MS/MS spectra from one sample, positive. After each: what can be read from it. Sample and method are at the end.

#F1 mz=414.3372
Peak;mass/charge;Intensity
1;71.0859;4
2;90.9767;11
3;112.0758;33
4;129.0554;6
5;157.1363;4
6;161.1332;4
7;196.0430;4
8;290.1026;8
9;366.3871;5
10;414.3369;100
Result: Tentative composition C27H44NO2+. Elutes at 3.7 min.
Assigned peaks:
  71.0859 C5H11+
  112.0758 C6H10NO+
  161.1332 C12H17+
  414.3369 C27H44NO2+ precursor
Possible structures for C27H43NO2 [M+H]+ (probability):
  CC(C)CCCC(C)C1CCC2C3CC(=O)C4=CC(=NO)CCC4(C)C3CCC12C: 0.15
  CC(C)CCCC(C)C1CCC2C3CC(=O)C4=CNC(=O)CCC4(C)C3CCC12C: 0.07
  CC(CN1CCCC(=O)C1)C1CCC2C3CC=C4CC(O)CCC4(C)C3CCC12C: 0.04
  CC(CN1CCC(=O)CC1)C1CCC2C3CC=C4CC(O)CCC4(C)C3CCC12C: 0.04
  not listed: 0.70

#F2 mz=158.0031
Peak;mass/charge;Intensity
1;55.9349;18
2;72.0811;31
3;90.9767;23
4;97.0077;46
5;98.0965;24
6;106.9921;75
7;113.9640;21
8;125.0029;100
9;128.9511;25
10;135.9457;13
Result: Not annotated. Elutes at 3.7 min.

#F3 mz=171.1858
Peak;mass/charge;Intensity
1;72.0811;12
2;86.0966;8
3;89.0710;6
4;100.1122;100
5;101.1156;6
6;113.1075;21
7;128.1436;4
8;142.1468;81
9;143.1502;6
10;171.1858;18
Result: C10H23N2+; most likely C10H22N2 as [M+H]+. No structure assigned. Elutes at 3.7 min.
Assigned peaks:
  72.0811 C4H10N+ (C6H13N lost)
  86.0966 C5H12N+ (C5H11N lost)
  100.1122 C6H14N+ (C4H9N lost)
  113.1075 C6H13N2+ (C4H10 lost)
  128.1436 C8H18N+ (C2H5N lost)
  171.1858 C10H23N2+ precursor
Possible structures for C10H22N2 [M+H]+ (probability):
  N,N,N',N'-tetraethylethene-1,2-diamine, CCN(C=CN(CC)CC)CC: 0.17
  not listed: 0.83

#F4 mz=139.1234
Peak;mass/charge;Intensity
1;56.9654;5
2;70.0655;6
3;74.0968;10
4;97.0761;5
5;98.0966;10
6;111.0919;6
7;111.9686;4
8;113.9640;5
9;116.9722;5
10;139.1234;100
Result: Tentative composition C8H15N2+. This spectrum alone may not be enough to confirm it. Elutes at 3.7 min.
Assigned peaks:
  70.0655 C4H8N+ (C4H7N lost)
  74.0968 C4H12N+ (C4H3N lost)
  97.0761 C5H9N2+ (C3H6 lost)
  98.0966 C6H12N+ (C2H3N lost)
  111.0919 C6H11N2+ (C2H4 lost)
  139.1234 C8H15N2+ precursor

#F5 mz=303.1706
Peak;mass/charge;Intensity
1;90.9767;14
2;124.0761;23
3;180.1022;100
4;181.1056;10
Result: Tentative composition C17H23N2O3+. Elutes at 3.7 min.
Assigned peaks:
  124.0761 C7H10NO+
  180.1022 C10H14NO2+

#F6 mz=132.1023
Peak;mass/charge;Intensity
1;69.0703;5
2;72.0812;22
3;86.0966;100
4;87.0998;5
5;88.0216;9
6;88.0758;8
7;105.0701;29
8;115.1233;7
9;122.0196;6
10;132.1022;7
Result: Tentatively Leucine, CC(C)CC(N)C(=O)O or a related isomer (C6H13NO2, [M+H]+). Elutes at 3.8 min.
Assigned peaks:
  69.0703 C5H9+ (CH5NO2 lost)
  72.0812 C4H10N+ (C2H4O2 lost)
  86.0966 C5H12N+ (CH2O2 lost)
  88.0758 C4H10NO+ (C2H4O lost)
  132.1022 C6H14NO2+ precursor
Possible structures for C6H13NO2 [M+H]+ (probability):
  Leucine, CC(C)CC(N)C(=O)O: 0.69
  Isoleucine, CCC(C)C(N)C(=O)O: 0.05
  not listed: 0.26

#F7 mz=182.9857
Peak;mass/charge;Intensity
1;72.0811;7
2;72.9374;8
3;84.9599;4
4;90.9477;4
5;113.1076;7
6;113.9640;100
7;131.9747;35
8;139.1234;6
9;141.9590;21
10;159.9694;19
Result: Likely inorganic or metal-containing ion. Elutes at 3.9 min.

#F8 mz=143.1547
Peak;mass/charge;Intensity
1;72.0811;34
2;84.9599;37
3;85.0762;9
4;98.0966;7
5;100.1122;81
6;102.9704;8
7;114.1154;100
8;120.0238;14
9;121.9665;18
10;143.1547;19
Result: C8H19N2+; most likely C8H18N2 as [M+H]+. No structure assigned. Elutes at 3.9 min.
Assigned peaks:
  72.0811 C4H10N+ (C4H9N lost)
  85.0762 C4H9N2+ (C4H10 lost)
  98.0966 C6H12N+ (C2H7N lost)
  100.1122 C6H14N+ (C2H5N lost)
  143.1547 C8H19N2+ precursor

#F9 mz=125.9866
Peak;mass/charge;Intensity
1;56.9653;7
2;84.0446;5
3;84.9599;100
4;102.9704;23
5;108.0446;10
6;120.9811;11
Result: Reads as calcium adduct ion (CaC3H4NO2+). Elutes at 4.0 min.

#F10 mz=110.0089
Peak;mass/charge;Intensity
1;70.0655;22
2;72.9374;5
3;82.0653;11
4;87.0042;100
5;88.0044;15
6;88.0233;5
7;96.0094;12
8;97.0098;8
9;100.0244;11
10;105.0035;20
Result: Reads as magnesium adduct ion (MgC3H4NO2+). Elutes at 4.0 min.

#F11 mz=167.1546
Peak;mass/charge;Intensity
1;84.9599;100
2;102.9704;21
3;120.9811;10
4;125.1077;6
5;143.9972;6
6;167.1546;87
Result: Tentative composition C10H19N2+. This spectrum alone may not be enough to confirm it. Much of the strong signal is not assigned to this ion. Elutes at 4.0 min.

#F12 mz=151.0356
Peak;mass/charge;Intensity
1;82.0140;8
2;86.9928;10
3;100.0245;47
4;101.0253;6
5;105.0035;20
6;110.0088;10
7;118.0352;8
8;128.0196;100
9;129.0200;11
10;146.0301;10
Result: Reads as magnesium adduct ion (MgC5H7N2O2+). Elutes at 4.0 min.

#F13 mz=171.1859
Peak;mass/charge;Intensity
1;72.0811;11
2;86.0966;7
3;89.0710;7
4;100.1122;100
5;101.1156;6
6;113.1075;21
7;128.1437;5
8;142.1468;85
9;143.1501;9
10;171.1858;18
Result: C10H23N2+; most likely C10H22N2 as [M+H]+. No structure assigned. Elutes at 4.0 min.
Assigned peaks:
  72.0811 C4H10N+ (C6H13N lost)
  86.0966 C5H12N+ (C5H11N lost)
  100.1122 C6H14N+ (C4H9N lost)
  113.1075 C6H13N2+ (C4H10 lost)
  128.1437 C8H18N+ (C2H5N lost)
  171.1858 C10H23N2+ precursor
Possible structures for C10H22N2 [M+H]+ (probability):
  N,N,N',N'-tetraethylethene-1,2-diamine, CCN(C=CN(CC)CC)CC: 0.17
  not listed: 0.83

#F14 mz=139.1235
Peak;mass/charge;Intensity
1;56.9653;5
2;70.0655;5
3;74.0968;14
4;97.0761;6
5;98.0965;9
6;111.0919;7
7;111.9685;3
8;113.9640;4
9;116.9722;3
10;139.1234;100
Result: Tentative composition C8H15N2+. This spectrum alone may not be enough to confirm it. Elutes at 4.0 min.
Assigned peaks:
  70.0655 C4H8N+ (C4H7N lost)
  74.0968 C4H12N+ (C4H3N lost)
  97.0761 C5H9N2+ (C3H6 lost)
  98.0965 C6H12N+ (C2H3N lost)
  111.0919 C6H11N2+ (C2H4 lost)
  139.1234 C8H15N2+ precursor

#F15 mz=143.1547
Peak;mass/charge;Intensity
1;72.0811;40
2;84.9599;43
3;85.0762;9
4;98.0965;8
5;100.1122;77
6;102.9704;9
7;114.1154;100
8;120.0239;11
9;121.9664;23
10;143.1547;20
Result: C8H19N2+; most likely C8H18N2 as [M+H]+. No structure assigned. Elutes at 4.1 min.
Assigned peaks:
  72.0811 C4H10N+ (C4H9N lost)
  85.0762 C4H9N2+ (C4H10 lost)
  98.0965 C6H12N+ (C2H7N lost)
  100.1122 C6H14N+ (C2H5N lost)
  143.1547 C8H19N2+ precursor

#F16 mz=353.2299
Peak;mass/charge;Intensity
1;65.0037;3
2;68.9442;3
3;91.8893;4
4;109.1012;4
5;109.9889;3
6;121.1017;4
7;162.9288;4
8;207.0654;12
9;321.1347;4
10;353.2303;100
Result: Tentative composition C18H34NaO5+. This scan alone may not settle the call. Elutes at 4.1 min.

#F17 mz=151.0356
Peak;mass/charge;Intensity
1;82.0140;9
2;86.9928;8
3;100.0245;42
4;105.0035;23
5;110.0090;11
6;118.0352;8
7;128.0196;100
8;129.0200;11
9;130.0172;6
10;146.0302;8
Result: Reads as magnesium adduct ion (MgC5H7N2O2+). Elutes at 4.2 min.

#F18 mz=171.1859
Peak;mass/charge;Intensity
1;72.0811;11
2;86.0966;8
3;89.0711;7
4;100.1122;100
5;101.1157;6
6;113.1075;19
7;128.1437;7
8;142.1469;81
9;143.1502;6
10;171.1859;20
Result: C10H23N2+; most likely C10H22N2 as [M+H]+. No structure assigned. Elutes at 4.2 min.
Assigned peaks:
  72.0811 C4H10N+ (C6H13N lost)
  86.0966 C5H12N+ (C5H11N lost)
  100.1122 C6H14N+ (C4H9N lost)
  113.1075 C6H13N2+ (C4H10 lost)
  128.1437 C8H18N+ (C2H5N lost)
  171.1859 C10H23N2+ precursor
Possible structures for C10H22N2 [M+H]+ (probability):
  N,N,N',N'-tetraethylethene-1,2-diamine, CCN(C=CN(CC)CC)CC: 0.17
  not listed: 0.83

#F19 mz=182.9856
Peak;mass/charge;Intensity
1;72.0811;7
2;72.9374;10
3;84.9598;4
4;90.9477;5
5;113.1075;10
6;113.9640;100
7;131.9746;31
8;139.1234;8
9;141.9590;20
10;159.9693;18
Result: Likely inorganic or metal-containing ion. Elutes at 4.2 min.

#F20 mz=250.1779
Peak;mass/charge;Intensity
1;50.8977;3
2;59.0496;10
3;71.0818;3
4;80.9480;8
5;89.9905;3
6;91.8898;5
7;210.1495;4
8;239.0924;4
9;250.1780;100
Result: The ion is C13H25NNaO2+. Another ion of the same compound would help confirm this. Elutes at 4.2 min.

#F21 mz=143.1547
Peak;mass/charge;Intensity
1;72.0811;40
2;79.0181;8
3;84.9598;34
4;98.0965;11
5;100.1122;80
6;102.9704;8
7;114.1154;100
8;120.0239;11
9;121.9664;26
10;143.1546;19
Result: C8H19N2+; most likely C8H18N2 as [M+H]+. No structure assigned. Elutes at 4.3 min.
Assigned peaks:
  72.0811 C4H10N+ (C4H9N lost)
  98.0965 C6H12N+ (C2H7N lost)
  100.1122 C6H14N+ (C2H5N lost)
  143.1546 C8H19N2+ precursor

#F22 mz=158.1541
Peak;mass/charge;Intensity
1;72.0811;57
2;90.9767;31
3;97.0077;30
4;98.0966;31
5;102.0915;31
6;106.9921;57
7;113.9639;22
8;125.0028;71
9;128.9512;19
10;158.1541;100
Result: Tentative composition C9H20NO+. Much of the strong signal is not assigned to this ion. Elutes at 4.3 min.

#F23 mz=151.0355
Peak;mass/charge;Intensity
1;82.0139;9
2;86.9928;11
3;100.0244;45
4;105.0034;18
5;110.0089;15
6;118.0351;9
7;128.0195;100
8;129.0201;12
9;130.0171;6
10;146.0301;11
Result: Reads as magnesium adduct ion (MgC5H7N2O2+). Elutes at 4.4 min.

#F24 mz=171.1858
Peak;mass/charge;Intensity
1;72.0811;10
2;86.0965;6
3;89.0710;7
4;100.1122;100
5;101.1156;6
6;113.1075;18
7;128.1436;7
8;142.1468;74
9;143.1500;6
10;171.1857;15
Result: C10H23N2+; most likely C10H22N2 as [M+H]+. No structure assigned. Elutes at 4.4 min.
Assigned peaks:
  72.0811 C4H10N+ (C6H13N lost)
  86.0965 C5H12N+ (C5H11N lost)
  100.1122 C6H14N+ (C4H9N lost)
  113.1075 C6H13N2+ (C4H10 lost)
  128.1436 C8H18N+ (C2H5N lost)
  171.1857 C10H23N2+ precursor
Possible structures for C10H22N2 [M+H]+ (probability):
  N,N,N',N'-tetraethylethene-1,2-diamine, CCN(C=CN(CC)CC)CC: 0.17
  not listed: 0.83

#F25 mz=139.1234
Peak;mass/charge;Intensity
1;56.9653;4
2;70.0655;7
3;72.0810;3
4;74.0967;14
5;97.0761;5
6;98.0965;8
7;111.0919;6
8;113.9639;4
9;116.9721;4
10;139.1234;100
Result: Tentative composition C8H15N2+. This scan alone may not settle the call. Elutes at 4.4 min.
Assigned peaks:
  70.0655 C4H8N+ (C4H7N lost)
  72.0810 C4H10N+ (C4H5N lost)
  74.0967 C4H12N+ (C4H3N lost)
  97.0761 C5H9N2+ (C3H6 lost)
  98.0965 C6H12N+ (C2H3N lost)
  111.0919 C6H11N2+ (C2H4 lost)
  139.1234 C8H15N2+ precursor

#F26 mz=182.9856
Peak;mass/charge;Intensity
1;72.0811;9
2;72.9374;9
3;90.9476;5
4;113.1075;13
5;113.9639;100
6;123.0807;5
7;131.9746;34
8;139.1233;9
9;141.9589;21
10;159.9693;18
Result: Likely inorganic or metal-containing ion. Elutes at 4.4 min.

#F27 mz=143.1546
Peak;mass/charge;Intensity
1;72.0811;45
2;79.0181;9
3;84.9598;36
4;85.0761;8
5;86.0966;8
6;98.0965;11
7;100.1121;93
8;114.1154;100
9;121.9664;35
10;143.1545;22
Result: C8H19N2+; most likely C8H18N2 as [M+H]+. No structure assigned. Elutes at 4.4 min.
Assigned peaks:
  72.0811 C4H10N+ (C4H9N lost)
  85.0761 C4H9N2+ (C4H10 lost)
  86.0966 C5H12N+ (C3H7N lost)
  98.0965 C6H12N+ (C2H7N lost)
  100.1121 C6H14N+ (C2H5N lost)
  143.1545 C8H19N2+ precursor

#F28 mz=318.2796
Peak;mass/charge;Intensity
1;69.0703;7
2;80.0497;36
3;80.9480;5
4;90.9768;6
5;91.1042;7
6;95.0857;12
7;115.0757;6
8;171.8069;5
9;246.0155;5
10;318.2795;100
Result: Tentative composition C21H36NO+. Elutes at 4.5 min.
Assigned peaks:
  69.0703 C5H9+
  80.0497 C5H6N+
  95.0857 C7H11+
  318.2795 C21H36NO+ precursor

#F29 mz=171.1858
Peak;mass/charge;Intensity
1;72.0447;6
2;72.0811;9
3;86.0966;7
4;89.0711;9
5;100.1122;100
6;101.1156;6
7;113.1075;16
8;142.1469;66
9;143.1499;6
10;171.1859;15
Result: C10H23N2+; most likely C10H22N2 as [M+H]+. No structure assigned. Elutes at 4.6 min.
Assigned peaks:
  72.0811 C4H10N+ (C6H13N lost)
  86.0966 C5H12N+ (C5H11N lost)
  100.1122 C6H14N+ (C4H9N lost)
  113.1075 C6H13N2+ (C4H10 lost)
  171.1859 C10H23N2+ precursor
Possible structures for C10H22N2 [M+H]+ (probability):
  N,N,N',N'-tetraethylethene-1,2-diamine, CCN(C=CN(CC)CC)CC: 0.17
  not listed: 0.83

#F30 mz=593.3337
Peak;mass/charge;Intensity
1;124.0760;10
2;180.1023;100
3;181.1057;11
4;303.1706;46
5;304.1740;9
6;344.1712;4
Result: Tentatively Urobilinogen, CCC1=C(C)C(Cc2[nH]c(Cc3[nH]c(CC4NC(=O)C(C)=C4CC)c(C)c3CCC(=O)O)c(CCC(=O)O)c2C)NC1=O (C33H44N4O6, [M+H]+). Elutes at 4.6 min.
Assigned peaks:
  124.0760 C7H10NO+
  180.1023 C10H14NO2+
  303.1706 C17H23N2O3+
Possible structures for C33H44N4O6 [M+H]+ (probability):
  Urobilinogen, CCC1=C(C)C(Cc2[nH]c(Cc3[nH]c(CC4NC(=O)C(C)=C4CC)c(C)c3CCC(=O)O)c(CCC(=O)O)c2C)NC1=O: 0.65
  CCC1=C(C)C(Cc2[nH]c(Cc3[nH]c(CC4NC(=O)C(CC)=C4C)c(C)c3CCC(=O)O)c(CCC(=O)O)c2C)NC1=O: 0.06
  not listed: 0.29

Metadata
Organism or sample type: Homo sapiens
Mass spectrometer: Q Exactive
Preparation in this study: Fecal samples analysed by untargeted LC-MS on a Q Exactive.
Clinical group: inflammatory bowel disease
Material: feces
Data set: IBD Stool Samples Metabolomics
Keywords: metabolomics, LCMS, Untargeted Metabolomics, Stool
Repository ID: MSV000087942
